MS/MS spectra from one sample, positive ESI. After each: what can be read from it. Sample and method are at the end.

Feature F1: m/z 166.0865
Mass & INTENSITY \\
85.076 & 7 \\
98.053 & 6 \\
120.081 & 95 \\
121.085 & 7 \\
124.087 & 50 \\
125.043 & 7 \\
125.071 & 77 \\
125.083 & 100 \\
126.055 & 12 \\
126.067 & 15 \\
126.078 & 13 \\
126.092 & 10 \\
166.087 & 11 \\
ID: C9H12NO2+; most likely C9H11NO2 as [M+H]+. No structure assigned. RT 6.2 min.

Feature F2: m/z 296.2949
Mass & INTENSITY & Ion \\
55.055 & 24 & C4H7+ \\
57.070 & 33 & C4H9+ \\
60.045 & 31 & C2H6NO+ \\
69.070 & 41 & C5H9+ \\
71.086 & 22 & C5H11+ \\
83.086 & 55 & C6H11+ \\
85.101 & 11 & C6H13+ \\
97.101 & 35 & C7H13+ \\
111.117 & 29 & C8H15+ \\
195.139 & 96 &  \\
196.142 & 14 &  \\
254.285 & 37 & C17H36N+ loss of C2H2O \\
255.159 & 27 &  \\
296.295 & 100 & C19H38NO+ precursor \\
ID: Ion formula probably C19H38NO+. Confidence 0.51. RT 6.2 min.

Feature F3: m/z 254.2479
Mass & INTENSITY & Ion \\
55.055 & 10 & C4H7+ \\
57.070 & 21 & C4H9+ \\
60.045 & 19 & C2H6NO+ \\
69.070 & 46 & C5H9+ \\
83.086 & 35 & C6H11+ \\
85.101 & 6 & C6H13+ \\
97.101 & 24 & C7H13+ \\
111.117 & 21 & C8H15+ \\
125.133 & 5 & C9H17+ \\
212.238 & 40 & C14H30N+ loss of C2H2O \\
213.241 & 5 &  \\
227.082 & 95 &  \\
228.085 & 6 &  \\
254.248 & 100 & C16H32NO+ precursor \\
ID: C16H32NO+; most likely C16H31NO as [M+H]+. No structure assigned. Confidence 0.77. RT 6.1 min.

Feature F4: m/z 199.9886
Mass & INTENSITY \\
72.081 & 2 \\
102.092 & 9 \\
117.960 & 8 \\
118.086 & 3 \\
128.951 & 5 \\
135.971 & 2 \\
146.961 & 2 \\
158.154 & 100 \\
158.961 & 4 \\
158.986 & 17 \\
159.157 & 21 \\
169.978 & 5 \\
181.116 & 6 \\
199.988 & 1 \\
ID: Likely inorganic or metal-containing ion. Confidence 0.80. RT 6.2 min.

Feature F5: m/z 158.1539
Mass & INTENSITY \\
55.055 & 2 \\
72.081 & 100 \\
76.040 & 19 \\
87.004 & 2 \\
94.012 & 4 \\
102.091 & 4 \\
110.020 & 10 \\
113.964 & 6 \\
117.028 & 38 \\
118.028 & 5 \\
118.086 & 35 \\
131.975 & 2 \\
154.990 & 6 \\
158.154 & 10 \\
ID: C9H20NO+; most likely C9H19NO as [M+H]+. No structure assigned. Some main peaks are unassigned, so the spectrum may be mixed. RT 6.2 min.

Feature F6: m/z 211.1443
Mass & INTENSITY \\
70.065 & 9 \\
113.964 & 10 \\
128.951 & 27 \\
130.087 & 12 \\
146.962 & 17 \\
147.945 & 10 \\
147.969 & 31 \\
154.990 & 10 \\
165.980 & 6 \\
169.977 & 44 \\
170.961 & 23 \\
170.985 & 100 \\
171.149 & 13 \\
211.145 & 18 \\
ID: Ion formula probably C11H19N2O2+. The call may need more than this one scan. Some main peaks are unassigned, so the spectrum may be mixed. RT 6.2 min.

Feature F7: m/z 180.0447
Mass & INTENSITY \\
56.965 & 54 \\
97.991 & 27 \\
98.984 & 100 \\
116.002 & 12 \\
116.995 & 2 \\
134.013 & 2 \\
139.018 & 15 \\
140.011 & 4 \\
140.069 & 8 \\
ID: Reads as calcium adduct ion (CaC6H10N3O+). Confidence 0.73. RT 5.5 min.

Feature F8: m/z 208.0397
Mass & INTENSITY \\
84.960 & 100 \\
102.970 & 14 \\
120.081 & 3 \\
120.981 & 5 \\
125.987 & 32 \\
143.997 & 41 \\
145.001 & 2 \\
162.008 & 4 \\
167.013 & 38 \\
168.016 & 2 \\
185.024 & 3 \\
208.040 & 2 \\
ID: Reads as calcium adduct ion (CaC7H10N3O2+). Confidence 0.60. RT 5.6 min.

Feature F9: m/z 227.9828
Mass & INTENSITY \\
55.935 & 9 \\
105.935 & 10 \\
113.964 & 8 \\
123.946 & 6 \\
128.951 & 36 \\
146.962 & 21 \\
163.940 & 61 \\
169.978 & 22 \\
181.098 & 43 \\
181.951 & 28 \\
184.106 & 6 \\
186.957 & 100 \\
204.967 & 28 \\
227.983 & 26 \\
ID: Likely inorganic or metal-containing ion. Confidence 0.80. RT 5.6 min.

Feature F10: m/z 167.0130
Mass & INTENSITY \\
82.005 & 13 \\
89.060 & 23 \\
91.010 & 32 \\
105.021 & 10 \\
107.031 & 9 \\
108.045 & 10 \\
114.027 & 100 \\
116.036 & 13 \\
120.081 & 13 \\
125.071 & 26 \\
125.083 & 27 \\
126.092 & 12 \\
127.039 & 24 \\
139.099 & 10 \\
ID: Not annotated. RT 5.8 min.

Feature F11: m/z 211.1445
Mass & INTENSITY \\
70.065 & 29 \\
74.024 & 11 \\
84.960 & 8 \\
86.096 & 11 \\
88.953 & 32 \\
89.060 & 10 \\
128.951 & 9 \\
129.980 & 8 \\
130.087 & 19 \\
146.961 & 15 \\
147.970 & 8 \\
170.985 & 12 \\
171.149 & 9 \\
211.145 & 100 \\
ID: Composition C11H19N2O2+; not identified further. RT 5.5 min.

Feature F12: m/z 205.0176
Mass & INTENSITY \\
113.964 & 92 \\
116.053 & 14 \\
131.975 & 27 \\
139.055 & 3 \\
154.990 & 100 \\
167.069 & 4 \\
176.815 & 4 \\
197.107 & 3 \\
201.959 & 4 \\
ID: Reads as iron adduct ion (FeC7H9N4+). Confidence 0.87. RT 6.1 min.

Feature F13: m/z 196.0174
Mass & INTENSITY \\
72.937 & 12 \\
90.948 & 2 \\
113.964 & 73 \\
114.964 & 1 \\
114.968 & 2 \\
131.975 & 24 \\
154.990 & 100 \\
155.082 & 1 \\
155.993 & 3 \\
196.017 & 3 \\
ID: Likely inorganic or metal-containing ion. Confidence 0.80. RT 6.2 min.

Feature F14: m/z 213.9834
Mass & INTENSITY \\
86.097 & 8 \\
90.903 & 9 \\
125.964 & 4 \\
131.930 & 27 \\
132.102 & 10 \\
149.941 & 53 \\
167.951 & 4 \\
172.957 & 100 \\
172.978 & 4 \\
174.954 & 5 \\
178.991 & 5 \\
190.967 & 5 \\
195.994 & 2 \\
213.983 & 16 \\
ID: Likely inorganic or metal-containing ion. Confidence 0.80. RT 6.1 min.

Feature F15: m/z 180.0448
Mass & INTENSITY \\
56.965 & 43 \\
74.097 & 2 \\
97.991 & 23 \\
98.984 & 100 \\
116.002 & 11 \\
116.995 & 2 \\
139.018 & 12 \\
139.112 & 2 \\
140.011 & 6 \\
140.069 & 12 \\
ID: Reads as calcium adduct ion (CaC6H10N3O+). Confidence 0.73. RT 5.8 min.

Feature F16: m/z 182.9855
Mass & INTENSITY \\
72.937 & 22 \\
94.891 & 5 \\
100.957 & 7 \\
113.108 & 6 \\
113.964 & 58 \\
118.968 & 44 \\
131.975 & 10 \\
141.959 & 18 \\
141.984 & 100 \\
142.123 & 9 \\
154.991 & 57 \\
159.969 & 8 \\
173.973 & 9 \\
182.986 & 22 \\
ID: Likely inorganic or metal-containing ion. Confidence 0.80. RT 6.2 min.

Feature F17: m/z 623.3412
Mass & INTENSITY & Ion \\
70.065 & 100 & C4H8N+ \\
126.097 & 3 &  \\
183.150 & 3 &  \\
212.103 & 18 & C9H14N3O3+ \\
217.188 & 3 &  \\
229.155 & 53 & C11H21N2O3+ \\
230.158 & 3 &  \\
281.150 & 11 & C14H21N2O4+ \\
333.875 & 3 &  \\
372.307 & 3 &  \\
379.765 & 3 &  \\
588.635 & 3 &  \\
ID: C29H47N6O9+; most likely C29H46N6O9 as [M+H]+. No structure assigned. Confidence 0.73. RT 5.5 min.

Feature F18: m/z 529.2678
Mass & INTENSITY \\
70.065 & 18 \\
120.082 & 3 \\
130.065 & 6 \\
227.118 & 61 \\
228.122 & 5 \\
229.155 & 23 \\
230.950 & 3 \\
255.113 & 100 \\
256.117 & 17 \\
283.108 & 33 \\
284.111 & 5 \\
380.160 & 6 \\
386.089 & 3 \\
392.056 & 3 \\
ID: By mass alone: 130.065 C9H8N+, 70.065 C4H8N+. Possible markers: 70.065 (proline immonium). RT 5.9 min.

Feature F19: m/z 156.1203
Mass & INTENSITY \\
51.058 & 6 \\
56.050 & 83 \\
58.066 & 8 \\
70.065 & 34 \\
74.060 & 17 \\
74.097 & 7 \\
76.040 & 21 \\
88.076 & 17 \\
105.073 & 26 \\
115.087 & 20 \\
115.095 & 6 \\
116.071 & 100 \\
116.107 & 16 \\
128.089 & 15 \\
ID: Losses from the precursor: C2H4 to 128.089. RT 6.0 min.

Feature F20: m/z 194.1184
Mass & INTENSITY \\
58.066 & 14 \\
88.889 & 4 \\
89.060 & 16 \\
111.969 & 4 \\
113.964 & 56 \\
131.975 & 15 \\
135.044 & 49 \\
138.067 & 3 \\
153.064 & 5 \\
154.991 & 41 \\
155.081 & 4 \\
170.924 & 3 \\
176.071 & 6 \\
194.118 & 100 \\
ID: C11H16NO2+; most likely C11H15NO2 as [M+H]+. No structure assigned. RT 5.8 min.

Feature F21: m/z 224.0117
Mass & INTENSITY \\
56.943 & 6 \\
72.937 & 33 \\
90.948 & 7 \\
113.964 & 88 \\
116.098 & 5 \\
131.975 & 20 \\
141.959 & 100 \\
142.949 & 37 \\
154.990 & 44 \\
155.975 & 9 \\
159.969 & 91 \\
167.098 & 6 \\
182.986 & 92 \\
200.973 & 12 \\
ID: Likely inorganic or metal-containing ion. Confidence 0.80. RT 5.7 min.

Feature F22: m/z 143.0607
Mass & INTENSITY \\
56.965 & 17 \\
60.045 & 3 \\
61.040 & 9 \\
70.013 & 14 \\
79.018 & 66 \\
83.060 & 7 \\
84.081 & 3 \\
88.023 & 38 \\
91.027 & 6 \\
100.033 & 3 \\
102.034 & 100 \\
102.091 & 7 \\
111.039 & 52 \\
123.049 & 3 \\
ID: By mass alone: 102.034 C7H4N+. RT 6.0 min.

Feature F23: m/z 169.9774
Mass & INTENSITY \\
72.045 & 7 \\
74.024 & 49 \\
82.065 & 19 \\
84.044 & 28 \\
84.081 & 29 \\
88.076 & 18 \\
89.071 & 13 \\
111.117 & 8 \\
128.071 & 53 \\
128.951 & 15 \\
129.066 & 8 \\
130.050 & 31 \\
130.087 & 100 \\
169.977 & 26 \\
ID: By mass alone: 74.024 C2H4NO2+. RT 6.2 min.

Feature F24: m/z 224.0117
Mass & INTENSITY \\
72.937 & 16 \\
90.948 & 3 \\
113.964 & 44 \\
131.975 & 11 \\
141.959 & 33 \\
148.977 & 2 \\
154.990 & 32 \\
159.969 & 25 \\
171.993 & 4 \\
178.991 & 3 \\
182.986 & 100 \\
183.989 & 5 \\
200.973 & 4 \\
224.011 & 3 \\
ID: Likely inorganic or metal-containing ion. Confidence 0.80. RT 6.2 min.

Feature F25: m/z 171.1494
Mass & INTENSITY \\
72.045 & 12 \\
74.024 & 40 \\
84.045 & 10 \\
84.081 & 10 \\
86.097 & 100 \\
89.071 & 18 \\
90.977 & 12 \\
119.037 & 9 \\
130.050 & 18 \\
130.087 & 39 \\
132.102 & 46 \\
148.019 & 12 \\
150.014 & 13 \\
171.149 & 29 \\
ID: Ion formula probably C9H19N2O+. May be an in-source fragment. Some main peaks are unassigned, so the spectrum may be mixed. RT 5.8 min.

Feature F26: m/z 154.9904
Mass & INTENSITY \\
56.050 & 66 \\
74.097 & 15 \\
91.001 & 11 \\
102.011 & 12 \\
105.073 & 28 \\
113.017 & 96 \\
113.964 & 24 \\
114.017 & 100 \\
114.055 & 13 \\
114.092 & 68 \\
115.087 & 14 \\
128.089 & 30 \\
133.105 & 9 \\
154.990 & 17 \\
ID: No annotation. RT 6.1 min.

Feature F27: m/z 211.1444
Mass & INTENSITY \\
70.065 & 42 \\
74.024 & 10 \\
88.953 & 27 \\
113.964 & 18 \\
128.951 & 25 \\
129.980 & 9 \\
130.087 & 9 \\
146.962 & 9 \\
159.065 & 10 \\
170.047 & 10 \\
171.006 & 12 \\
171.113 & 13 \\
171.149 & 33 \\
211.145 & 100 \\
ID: C11H19N2O2+; most likely C11H18N2O2 as [M+H]+. No structure assigned. RT 5.8 min.

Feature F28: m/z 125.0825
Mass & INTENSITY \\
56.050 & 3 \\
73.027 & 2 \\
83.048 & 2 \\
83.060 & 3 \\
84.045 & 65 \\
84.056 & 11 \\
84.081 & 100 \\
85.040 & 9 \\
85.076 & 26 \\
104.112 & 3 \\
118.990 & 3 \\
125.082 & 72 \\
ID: By mass alone: 84.081 C5H10N+, 84.056 C3H6N3+, 84.045 C4H6NO+. Possible markers: 84.081 (lysine or pipecolate immonium), 84.045 (glutamate or glutamine fragment). RT 6.0 min.

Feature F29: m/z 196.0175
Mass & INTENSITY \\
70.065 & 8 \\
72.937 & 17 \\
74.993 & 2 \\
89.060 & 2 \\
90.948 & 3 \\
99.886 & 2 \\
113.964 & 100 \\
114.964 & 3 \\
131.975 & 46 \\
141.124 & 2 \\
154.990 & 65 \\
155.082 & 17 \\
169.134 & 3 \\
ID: Likely inorganic or metal-containing ion. Confidence 0.80. RT 5.5 min.

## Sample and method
Organism or sample type: Staphylococcus aureus
Instrument: Q Exactive
Preparation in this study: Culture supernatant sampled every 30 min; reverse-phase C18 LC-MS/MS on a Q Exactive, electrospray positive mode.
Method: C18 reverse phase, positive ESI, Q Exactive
Time: 30 min
Material: culture supernatant
Medium: RPMI + 10% LB
Strain: USA300
Dataset: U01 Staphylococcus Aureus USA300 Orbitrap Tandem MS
Tags: RPMI, CA-MHB, Exometabolomics
